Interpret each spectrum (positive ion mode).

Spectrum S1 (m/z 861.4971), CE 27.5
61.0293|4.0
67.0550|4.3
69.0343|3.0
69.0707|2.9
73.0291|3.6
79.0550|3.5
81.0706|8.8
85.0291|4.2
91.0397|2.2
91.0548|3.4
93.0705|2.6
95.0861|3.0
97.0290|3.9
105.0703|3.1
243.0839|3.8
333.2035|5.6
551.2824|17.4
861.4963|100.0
Small ions: 105.0703 C8H9+, 97.0290 C5H5O2+, 95.0861 C7H11+, 93.0705 C7H9+, 91.0548 C7H7+.

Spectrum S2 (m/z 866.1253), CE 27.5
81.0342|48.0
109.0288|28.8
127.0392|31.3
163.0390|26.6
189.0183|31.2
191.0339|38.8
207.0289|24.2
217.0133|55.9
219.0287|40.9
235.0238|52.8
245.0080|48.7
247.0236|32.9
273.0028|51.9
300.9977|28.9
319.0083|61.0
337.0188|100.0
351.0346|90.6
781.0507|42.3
Small ions: 127.0392 C6H7O3+, 109.0288 C6H5O2+.

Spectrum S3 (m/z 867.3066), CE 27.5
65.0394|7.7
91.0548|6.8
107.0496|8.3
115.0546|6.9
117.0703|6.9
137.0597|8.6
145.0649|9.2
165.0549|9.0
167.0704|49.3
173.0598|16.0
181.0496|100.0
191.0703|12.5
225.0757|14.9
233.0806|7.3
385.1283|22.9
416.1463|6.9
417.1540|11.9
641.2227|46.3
C44H51O18+; most likely C44H50O18 as [M+H]+. No structure assigned.
Candidates for C44H50O18 [M+H]+, with the chance of each: COc1cc(C(=O)C(CO)Oc2c(OC)cc(C3OCC4C(c5cc(OC)c(OC(CO)C(=O)c6cc(OC)c(O)c(OC)c6)c(OC)c5)OCC34)cc2OC)cc(OC)c1O (in silico), p=0.13; other, p=0.87
Fragment ions: 641.2227: C33H37O13+; 417.1540: C22H25O8+; 385.1283: C21H21O7+; 233.0806: C13H13O4+; 225.0757: C11H13O5+; 191.0703: C11H11O3+; 181.0496: C9H9O4+; 173.0598: C11H9O2+; 167.0704: C9H11O3+; 165.0549: C9H9O3+; 145.0649: C10H9O+; 137.0597: C8H9O2+; 117.0703: C9H9+; 115.0546: C9H7+; 107.0496: C7H7O+; 91.0548: C7H7+; 65.0394: C5H5+

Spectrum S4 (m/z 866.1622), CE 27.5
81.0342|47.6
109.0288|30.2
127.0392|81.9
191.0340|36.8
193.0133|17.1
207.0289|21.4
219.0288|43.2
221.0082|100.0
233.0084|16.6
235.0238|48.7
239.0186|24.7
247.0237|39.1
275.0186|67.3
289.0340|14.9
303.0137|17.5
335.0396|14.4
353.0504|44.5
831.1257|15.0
Neutral losses: H2O + NH3 to 831.1257. Small ions: 127.0392 C6H7O3+, 109.0288 C6H5O2+.

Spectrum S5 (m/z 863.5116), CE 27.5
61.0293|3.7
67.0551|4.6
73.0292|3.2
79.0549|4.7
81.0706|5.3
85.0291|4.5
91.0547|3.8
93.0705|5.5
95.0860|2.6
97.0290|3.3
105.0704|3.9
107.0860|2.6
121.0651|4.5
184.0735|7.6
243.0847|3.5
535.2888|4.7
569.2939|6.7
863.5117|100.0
Small ions: 121.0651 C8H9O+, 107.0860 C8H11+, 105.0704 C8H9+, 97.0290 C5H5O2+, 95.0860 C7H11+, 93.0705 C7H9+, 91.0547 C7H7+.

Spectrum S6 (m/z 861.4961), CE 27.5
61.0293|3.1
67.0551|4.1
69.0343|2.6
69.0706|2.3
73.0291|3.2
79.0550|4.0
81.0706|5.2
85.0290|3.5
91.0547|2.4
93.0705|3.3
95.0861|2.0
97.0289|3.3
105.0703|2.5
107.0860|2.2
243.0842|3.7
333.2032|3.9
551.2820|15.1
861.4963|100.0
Small ions: 107.0860 C8H11+, 105.0703 C8H9+, 97.0289 C5H5O2+, 95.0861 C7H11+, 91.0547 C7H7+, 85.0290 C4H5O2+.

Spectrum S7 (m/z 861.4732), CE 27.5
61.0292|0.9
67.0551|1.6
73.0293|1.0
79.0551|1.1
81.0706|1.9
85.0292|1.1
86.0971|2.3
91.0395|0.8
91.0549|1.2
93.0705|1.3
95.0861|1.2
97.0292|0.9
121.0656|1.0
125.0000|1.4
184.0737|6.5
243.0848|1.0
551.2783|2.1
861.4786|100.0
Small ions: 95.0861 C7H11+, 93.0705 C7H9+, 91.0395 C3H7O3+.

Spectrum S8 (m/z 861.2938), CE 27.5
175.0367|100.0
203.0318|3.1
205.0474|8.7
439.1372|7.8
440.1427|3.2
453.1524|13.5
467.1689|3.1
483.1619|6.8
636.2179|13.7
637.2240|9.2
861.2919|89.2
Tentative composition C43H50NaO17+.
Fragment ions: 861.2919: C43H50NaO17+ (precursor); 636.2179: C32H37NaO12+•; 483.1619: C24H28NaO9+; 453.1524: C23H26NaO8+; 439.1372: C22H24NaO8+; 205.0474: C9H10NaO4+; 175.0367: C8H8NaO3+

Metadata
Source given for the study: Persicaria chinensis
Instrument: Q Exactive
Project: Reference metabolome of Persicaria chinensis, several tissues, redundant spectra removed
